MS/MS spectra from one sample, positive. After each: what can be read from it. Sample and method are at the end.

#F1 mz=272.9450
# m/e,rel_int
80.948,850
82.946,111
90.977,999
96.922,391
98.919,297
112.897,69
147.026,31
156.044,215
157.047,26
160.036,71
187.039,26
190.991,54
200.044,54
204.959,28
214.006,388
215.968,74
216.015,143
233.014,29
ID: Reads as inorganic or metal-containing ion. RT 0.3 min.

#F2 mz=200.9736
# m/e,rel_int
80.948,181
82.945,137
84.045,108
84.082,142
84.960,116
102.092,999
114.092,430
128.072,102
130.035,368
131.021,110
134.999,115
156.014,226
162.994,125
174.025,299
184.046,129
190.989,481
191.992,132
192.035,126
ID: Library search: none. No confident formula. RT 0.3 min.

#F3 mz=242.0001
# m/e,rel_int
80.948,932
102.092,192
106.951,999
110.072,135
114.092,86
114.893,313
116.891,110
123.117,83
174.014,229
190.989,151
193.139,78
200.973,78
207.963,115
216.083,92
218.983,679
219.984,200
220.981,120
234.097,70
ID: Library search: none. No confident formula. RT 0.3 min.

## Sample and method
Species: Homo sapiens
MS platform: Q Exactive
Preparation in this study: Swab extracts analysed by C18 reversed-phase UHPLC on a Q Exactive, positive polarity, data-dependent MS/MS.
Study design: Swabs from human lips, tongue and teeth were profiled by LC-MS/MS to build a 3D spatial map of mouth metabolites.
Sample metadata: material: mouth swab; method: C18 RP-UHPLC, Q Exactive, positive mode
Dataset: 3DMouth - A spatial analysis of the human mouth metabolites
Keywords: Human, Swab, Mouth, Teeth
